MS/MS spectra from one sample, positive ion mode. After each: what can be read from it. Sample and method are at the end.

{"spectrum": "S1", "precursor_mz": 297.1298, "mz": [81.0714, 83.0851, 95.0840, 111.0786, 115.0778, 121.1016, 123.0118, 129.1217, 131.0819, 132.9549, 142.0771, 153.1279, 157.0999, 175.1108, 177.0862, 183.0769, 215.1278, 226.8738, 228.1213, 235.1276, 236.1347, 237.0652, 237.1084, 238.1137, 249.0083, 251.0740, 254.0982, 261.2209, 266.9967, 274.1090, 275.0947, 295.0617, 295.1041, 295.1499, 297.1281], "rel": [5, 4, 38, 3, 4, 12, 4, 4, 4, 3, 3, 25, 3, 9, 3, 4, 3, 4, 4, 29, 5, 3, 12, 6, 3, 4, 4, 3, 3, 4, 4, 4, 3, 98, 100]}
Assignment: Mass differences fit C2H4O2 to 237.1084. Small ions: 153.1279 C10H17O+, 121.1016 C9H13+. Observed at 3.0 min.

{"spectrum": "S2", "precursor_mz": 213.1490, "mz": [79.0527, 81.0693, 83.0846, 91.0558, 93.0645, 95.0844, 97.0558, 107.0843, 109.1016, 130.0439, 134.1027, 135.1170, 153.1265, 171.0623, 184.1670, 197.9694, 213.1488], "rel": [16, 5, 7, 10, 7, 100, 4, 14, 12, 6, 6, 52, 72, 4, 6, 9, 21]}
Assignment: Ion formula C12H21O3+; adduct and structure open. This scan alone may not settle the call. Observed at 3.0 min.

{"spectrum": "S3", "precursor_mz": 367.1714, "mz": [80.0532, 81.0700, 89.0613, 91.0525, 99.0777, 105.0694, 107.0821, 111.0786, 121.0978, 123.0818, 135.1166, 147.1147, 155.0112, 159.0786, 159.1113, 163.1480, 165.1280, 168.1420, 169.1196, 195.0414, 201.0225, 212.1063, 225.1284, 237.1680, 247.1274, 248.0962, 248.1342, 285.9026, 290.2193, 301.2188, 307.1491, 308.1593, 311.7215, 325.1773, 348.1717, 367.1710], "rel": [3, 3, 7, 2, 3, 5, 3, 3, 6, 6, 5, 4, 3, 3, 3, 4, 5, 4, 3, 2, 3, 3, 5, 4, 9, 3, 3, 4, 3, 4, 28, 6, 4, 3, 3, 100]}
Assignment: Mass differences fit C2H4O2 to 307.1491. Ion formula probably C17H28NaO7+. This scan alone may not settle the call. Observed at 3.0 min.

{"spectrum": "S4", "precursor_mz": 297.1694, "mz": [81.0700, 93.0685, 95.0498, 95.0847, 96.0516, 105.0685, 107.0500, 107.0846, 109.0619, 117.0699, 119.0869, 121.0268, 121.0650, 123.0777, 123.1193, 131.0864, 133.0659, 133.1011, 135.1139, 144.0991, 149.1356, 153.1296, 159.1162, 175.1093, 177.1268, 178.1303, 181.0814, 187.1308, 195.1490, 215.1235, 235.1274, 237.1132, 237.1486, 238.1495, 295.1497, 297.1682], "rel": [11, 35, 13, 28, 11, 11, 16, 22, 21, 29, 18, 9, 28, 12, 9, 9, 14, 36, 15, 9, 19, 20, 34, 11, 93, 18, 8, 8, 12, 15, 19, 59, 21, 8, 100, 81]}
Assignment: Mass differences fit C2H4O2 to 237.1486. Fragment formulas: 237.1132 C13H17O4+, 177.1268 C12H17O+, 159.1162 C12H15+, 133.1011 C10H13+, 117.0699 C9H9+, 95.0847 C7H11+. Ion formula probably C16H25O5+. (p = 0.80). Observed at 3.0 min.

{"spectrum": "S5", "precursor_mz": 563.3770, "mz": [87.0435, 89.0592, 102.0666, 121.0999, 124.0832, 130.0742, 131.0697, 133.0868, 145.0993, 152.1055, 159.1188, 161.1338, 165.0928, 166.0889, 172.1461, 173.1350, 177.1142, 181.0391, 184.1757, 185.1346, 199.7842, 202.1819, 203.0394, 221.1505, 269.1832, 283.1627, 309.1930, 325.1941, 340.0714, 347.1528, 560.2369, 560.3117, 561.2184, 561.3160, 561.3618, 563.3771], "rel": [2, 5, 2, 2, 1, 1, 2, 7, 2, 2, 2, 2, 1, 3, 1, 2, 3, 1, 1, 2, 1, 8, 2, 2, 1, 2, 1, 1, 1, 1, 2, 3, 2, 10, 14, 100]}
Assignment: Ion formula C27H56NaO10+; adduct and structure open. This ion alone may not settle the call. Observed at 3.1 min.

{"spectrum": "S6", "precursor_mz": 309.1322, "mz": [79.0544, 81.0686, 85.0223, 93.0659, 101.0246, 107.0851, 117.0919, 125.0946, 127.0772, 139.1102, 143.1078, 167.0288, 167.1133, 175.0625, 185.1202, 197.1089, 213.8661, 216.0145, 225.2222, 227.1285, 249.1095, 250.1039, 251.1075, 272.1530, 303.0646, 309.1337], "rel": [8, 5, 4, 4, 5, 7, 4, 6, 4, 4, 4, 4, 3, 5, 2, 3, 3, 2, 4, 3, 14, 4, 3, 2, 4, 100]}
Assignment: Small ions: 107.0851 C8H11+, 79.0544 C6H7+. Observed at 3.1 min.

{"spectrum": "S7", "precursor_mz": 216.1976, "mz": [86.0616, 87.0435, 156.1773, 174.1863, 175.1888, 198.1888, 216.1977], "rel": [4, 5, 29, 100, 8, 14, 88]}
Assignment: Mass differences fit C2H2O to 174.1863, C2H4O2 to 156.1773. Observed at 3.2 min.

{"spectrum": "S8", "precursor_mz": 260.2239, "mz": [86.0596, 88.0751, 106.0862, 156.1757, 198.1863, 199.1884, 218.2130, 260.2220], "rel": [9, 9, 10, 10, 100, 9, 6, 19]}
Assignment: Small ions: 106.0862 C4H12NO2+. Observed at 3.2 min.

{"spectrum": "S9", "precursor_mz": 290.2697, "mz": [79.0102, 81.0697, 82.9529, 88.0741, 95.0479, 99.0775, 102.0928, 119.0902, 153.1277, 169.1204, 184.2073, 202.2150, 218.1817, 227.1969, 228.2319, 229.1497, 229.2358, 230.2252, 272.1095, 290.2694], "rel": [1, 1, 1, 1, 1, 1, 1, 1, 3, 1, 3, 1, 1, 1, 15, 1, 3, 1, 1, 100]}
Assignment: Ion formula probably C16H36NO3+. This scan alone may not settle the call. (p = 0.77). Observed at 3.2 min.
Structure candidates for C16H32O3 [M+NH4]+, most likely first: 16-hydroxypalmitic acid, O=C(O)CCCCCCCCCCCCCCCO, p=0.14; none of these, p=0.86

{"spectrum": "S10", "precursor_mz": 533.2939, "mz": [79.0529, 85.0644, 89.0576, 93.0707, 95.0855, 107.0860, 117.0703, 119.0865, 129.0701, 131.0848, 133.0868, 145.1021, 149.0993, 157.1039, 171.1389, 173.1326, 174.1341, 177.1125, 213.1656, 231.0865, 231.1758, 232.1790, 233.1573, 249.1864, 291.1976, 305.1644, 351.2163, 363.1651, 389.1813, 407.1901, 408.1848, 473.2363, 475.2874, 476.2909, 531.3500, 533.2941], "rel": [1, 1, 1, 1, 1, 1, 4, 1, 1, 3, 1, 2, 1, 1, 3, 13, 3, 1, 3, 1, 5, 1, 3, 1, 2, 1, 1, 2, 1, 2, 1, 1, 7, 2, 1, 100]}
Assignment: Small ions: 173.1326 C13H17+, 131.0848 C10H11+, 117.0703 C9H9+. Observed at 3.4 min.

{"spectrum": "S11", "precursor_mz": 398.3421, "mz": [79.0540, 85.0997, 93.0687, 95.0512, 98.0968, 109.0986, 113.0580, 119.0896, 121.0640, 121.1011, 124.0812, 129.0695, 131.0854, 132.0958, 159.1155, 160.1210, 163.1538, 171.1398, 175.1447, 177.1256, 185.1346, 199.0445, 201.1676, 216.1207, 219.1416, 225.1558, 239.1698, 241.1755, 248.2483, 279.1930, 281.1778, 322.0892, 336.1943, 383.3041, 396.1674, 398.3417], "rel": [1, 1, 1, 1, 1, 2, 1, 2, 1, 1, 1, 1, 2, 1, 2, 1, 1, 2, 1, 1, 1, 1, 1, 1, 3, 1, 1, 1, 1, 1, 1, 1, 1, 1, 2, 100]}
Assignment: Ion formula probably C27H44NO+. This scan alone may not settle the call. Observed at 3.4 min.

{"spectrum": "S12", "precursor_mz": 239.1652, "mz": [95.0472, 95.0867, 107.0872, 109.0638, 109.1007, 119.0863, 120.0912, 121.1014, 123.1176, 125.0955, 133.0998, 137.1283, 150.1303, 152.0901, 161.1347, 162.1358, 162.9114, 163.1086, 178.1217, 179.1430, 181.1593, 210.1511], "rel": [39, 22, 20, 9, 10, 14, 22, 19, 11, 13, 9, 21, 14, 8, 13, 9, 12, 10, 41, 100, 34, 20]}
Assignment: Mass differences fit C2H4O2 to 179.1430. Ion formula probably C14H23O3+. Possibly formed in the source. Observed at 3.4 min.

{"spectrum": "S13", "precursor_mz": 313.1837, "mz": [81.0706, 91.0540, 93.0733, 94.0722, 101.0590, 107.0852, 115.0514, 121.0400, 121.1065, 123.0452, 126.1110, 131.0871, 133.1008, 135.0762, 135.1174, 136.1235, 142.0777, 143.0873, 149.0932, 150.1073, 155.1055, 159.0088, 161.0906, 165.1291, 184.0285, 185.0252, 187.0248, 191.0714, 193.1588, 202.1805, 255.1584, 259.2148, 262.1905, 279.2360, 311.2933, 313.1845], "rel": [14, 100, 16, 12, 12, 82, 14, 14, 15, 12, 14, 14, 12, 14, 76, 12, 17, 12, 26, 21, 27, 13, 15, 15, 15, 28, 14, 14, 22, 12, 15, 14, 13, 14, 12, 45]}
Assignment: Assigned ions: 155.1055 C9H15O2+, 135.1174 C10H15+, 107.0852 C8H11+, 91.0540 C7H7+. Ion formula probably C17H29O3S+. Observed at 3.5 min.

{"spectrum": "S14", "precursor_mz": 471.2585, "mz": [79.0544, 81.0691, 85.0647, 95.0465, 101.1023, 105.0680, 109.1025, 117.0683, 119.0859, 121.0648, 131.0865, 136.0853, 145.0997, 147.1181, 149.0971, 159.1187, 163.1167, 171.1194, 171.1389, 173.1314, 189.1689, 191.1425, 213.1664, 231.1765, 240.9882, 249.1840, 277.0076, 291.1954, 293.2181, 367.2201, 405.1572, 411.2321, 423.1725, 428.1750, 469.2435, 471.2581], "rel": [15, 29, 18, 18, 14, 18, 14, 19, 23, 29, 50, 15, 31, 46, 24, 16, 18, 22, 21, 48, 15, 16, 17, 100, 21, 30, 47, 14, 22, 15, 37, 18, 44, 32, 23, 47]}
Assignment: Mass differences fit C6H12O6 to 291.1954. Ion formula probably C24H39O9+. This scan alone may not settle the call. Observed at 3.5 min.

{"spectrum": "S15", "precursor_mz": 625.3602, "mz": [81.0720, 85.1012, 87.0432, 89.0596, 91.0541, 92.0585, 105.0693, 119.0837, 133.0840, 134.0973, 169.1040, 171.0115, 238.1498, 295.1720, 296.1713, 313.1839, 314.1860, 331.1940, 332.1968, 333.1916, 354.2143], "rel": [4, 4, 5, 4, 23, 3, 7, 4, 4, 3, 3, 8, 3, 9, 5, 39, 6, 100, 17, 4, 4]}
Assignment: Peaks explained: 331.1940 C17H31O4S+, 313.1839 C17H29O3S+, 91.0541 C7H7+. Ion formula probably C34H57O6S2+. Class: Benzene and substituted derivatives. (p = 0.89). Observed at 3.5 min.
Structure candidates for C17H28O3S [2M+H]+, most likely first: 4-undecylbenzenesulfonic acid, CCCCCCCCCCCc1ccc(S(=O)(=O)O)cc1, p=0.30; none of these, p=0.70

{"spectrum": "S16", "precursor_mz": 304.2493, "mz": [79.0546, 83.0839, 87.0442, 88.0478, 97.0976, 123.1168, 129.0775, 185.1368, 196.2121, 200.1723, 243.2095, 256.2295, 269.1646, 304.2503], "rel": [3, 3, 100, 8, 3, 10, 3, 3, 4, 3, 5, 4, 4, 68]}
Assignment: Small ions: 87.0442 C4H7O2+. Tentative formulas, best first: C16H34NO4+ (score 0.32, explains 40%). Observed at 3.6 min.

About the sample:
Sample origin: Homo sapiens
Mass spectrometer: maXis
Study design: Stool or swab samples from American Gut Project participants were compared by dietary plant diversity: people eating more than 30 types of plants per week versus fewer than 10. Untargeted LC-MS data were processed with MZmine for feature-based molecular networking.
Run details: method: maXis QTOF LC-MS
Title: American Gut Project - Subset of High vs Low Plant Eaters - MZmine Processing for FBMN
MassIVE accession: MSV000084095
